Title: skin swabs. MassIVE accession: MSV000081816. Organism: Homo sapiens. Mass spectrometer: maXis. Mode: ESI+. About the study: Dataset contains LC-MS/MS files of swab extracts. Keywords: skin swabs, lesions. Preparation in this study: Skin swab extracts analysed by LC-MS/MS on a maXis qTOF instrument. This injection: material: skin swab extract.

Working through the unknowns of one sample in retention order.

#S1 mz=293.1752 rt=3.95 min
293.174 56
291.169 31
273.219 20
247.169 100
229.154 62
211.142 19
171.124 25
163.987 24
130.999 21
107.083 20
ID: Ion formula probably C17H25O4+. Much of the strong signal is not assigned to this ion.

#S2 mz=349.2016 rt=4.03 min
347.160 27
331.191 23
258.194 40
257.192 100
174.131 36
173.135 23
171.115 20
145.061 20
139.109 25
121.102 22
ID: Neutral losses: H2O to 331.191. Small ions: 121.102 C9H13+.

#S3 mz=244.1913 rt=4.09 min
244.192 26 C13H26NO3+ (precursor)
229.142 15
226.178 100 C13H24NO2+
194.071 15
181.154 12
180.177 27
154.993 14
138.091 11
124.112 17 C8H14N+
117.055 12 C5H9O3+
ID: Likely N-Undecanoylglycine, CCCCCCCCCCC(=O)NCC(=O)O or a close isomer (C13H25NO3, [M+H]+).
Structure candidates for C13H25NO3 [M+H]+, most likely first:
N-Undecanoylglycine, CCCCCCCCCCC(=O)NCC(=O)O: 0.76
other: 0.24

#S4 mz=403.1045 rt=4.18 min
387.241 9
386.094 14
385.090 76 C20H17O8+
360.082 6
359.077 28 C18H15O8+
341.063 21 C18H13O7+
237.075 40 C12H13O5+
194.051 18
193.050 100 C10H9O4+
149.023 9 C8H5O3+
ID: Tentatively O=C(O)c1ccc(C(=O)OCCOC(=O)c2ccc(C(=O)OCCO)cc2)cc1 (C20H18O9, [M+H]+). Likely class: Benzene and substituted derivatives.
Structure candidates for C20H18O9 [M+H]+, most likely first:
O=C(O)c1ccc(C(=O)OCCOC(=O)c2ccc(C(=O)OCCO)cc2)cc1: 0.54
O=C(O)c1ccc(C(=O)OCCOCCOC(=O)c2ccc(C(=O)O)cc2)cc1: 0.03
other: 0.43

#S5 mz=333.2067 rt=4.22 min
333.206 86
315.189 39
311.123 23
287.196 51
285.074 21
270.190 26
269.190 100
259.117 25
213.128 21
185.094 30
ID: Ion C20H29O4+, likely [M+H]+ of C20H28O4; structure open. Much of the strong signal is not assigned to this ion.

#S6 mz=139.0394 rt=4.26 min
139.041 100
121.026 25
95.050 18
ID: Ion formula C7H7O3+; adduct and structure open. This scan alone may not settle the call.

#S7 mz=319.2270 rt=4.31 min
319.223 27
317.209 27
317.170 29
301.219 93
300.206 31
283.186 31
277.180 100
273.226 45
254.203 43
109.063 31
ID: Ion formula C20H31O3+; adduct and structure open.

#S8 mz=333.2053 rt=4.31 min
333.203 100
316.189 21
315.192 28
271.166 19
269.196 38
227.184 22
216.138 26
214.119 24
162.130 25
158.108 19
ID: Ion formula probably C20H29O4+.

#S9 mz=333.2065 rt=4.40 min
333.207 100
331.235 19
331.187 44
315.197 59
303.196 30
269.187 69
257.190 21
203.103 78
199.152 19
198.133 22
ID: Ion C20H29O4+, likely [M+H]+ of C20H28O4; structure open.

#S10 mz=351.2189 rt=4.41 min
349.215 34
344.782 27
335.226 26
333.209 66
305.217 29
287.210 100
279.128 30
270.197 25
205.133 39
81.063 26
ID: Neutral losses: H2O to 333.209.

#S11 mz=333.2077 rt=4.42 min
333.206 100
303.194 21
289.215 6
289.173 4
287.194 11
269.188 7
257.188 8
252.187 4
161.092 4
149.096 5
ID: Ion formula probably C20H29O4+.

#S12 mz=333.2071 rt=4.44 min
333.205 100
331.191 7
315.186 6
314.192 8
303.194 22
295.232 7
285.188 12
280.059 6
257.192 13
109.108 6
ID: Ion formula probably C20H29O4+.

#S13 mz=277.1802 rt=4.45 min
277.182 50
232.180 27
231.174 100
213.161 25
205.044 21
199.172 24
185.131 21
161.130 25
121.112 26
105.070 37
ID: Ion formula C17H25O3+; adduct and structure open.

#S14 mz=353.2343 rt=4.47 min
353.232 36
351.177 19
335.220 100 C20H31O4+
317.214 32 C20H29O3+
289.219 89 C19H29O2+
287.203 27 C19H27O2+
271.208 19 C19H27O+
173.127 32
161.133 22 C12H17+
159.081 23 C11H11O+
ID: Ion C20H33O5+, likely [M+H]+ of C20H32O5; structure open. This scan alone may not settle the call.

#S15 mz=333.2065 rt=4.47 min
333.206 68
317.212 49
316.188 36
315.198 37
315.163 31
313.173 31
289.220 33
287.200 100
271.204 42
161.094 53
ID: Ion formula C20H29O4+; adduct and structure open. Much of the strong signal is not assigned to this ion.

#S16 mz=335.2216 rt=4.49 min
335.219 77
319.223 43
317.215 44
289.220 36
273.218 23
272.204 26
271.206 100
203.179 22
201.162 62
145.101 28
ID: Ion formula C20H31O4+; adduct and structure open.

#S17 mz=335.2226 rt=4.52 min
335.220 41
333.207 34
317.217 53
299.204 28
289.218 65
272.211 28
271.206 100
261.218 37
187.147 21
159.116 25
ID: Ion C20H31O4+, likely [M+H]+ of C20H30O4; structure open.

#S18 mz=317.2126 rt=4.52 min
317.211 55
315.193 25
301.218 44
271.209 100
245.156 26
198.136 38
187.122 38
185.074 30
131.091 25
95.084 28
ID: Ion formula probably C20H29O3+.

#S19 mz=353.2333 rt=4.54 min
336.237 10
335.221 57 C20H31O4+
307.225 12 C19H31O3+
290.220 19
289.218 100 C19H29O2+
271.204 23 C19H27O+
244.217 15
243.209 21 C18H27+
219.144 10
121.105 11
ID: Ion C20H33O5+, likely [M+H]+ of C20H32O5; structure open.
Structure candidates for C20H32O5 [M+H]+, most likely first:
CC1(C(=O)O)CCCC2(C)C3CCC4(O)CC3(CCC12)CC4(O)CO: 0.09
CC(C)C12CCC3(O1)C1(C)CCCC(C)(C(=O)O)C1CCC3(O)C2O: 0.07
other: 0.84

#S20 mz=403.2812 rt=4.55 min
403.279 30 C20H39N2O6+ (precursor)
367.248 11
270.242 100 C16H32NO2+
270.192 10
263.209 14
254.205 13
227.220 22
226.213 30
149.025 12 C8H5O3+
118.084 10
ID: Ion C20H39N2O6+, likely [M+H]+ of C20H38N2O6; structure open. This scan alone may not settle the call.
Structure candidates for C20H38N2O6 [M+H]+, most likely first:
CCCCCCCCCCCC(=O)N(CCO)CCN(CC(=O)O)CC(=O)O: 0.21
CCCCCCCCCCCC(=O)NCCN(CCOCC(=O)O)CC(=O)O: 0.05
other: 0.74

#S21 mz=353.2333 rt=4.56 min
353.234 13 C20H33O5+ (precursor)
335.225 52 C20H31O4+
317.207 6
290.219 20
289.215 100 C19H29O2+
273.210 5
271.206 23 C19H27O+
259.206 5 C18H27O+
243.211 35 C18H27+
207.142 8
ID: Ion C20H33O5+, likely [M+H]+ of C20H32O5; structure open.
Structure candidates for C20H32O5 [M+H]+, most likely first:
CC1(C(=O)O)CCCC2(C)C3CCC4(O)CC3(CCC12)CC4(O)CO: 0.10
other: 0.90

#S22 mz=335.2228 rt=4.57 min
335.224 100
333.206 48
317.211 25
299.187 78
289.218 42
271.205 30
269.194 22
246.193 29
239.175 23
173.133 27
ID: Ion formula probably C20H31O4+.

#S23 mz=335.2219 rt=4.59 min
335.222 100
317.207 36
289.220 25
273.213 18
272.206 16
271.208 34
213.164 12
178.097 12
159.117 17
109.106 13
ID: Ion C20H31O4+, likely [M+H]+ of C20H30O4; structure open.

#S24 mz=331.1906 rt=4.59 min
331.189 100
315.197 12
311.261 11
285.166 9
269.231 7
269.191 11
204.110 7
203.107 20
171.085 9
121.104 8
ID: Ion formula probably C20H27O4+.

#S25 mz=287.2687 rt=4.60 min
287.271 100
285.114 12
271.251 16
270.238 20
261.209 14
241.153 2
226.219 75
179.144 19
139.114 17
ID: Ion formula probably C16H35N2O2+. Much of the strong signal is not assigned to this ion.

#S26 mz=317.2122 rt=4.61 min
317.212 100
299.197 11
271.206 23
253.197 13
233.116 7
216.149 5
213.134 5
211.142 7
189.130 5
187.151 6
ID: Ion formula C20H29O3+; adduct and structure open.

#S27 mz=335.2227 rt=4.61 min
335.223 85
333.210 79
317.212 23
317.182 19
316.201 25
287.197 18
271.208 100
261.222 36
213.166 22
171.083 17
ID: Ion formula probably C20H31O4+.

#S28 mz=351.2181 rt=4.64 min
334.216 19
333.208 100 C20H29O4+
305.214 20 C19H29O3+
287.202 12 C19H27O2+
261.215 7
259.203 18 C18H27O+
243.211 6 C18H27+
241.190 8
189.163 11 C14H21+
173.131 20 C13H17+
ID: Ion C20H31O5+, likely [M+H]+ of C20H30O5; structure open.

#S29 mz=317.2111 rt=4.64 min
317.214 100 C20H29O3+ (precursor)
299.199 14 C20H27O2+
276.169 11
275.189 13
271.205 50 C19H27O+
243.218 11
241.027 11
233.098 11
215.145 12 C15H19O+
202.133 11
ID: Ion C20H29O3+, likely [M+H]+ of C20H28O3; structure open.

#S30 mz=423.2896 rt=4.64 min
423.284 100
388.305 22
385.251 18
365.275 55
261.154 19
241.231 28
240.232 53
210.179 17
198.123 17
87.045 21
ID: Ion formula C20H43N2O5S+; adduct and structure open. This scan alone may not settle the call.

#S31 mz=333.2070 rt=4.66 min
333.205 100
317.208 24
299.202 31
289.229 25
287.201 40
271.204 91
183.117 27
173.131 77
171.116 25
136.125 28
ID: Ion formula C20H29O4+; adduct and structure open.

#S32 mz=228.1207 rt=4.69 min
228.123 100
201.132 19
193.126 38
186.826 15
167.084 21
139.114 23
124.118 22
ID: Ion formula C9H19NNaO4+; adduct and structure open. Another ion of the same compound would help confirm this. Much of the strong signal is not assigned to this ion.

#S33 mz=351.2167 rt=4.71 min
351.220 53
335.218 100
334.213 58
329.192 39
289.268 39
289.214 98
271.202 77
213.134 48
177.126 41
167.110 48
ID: Ion formula probably C20H31O5+. Much of the strong signal is not assigned to this ion.

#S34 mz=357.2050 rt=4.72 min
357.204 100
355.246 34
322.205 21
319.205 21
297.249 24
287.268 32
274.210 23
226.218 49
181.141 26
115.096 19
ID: Ion formula C20H30NaO4+; adduct and structure open. Another ion of the same compound would help confirm this. Much of the strong signal is not assigned to this ion.
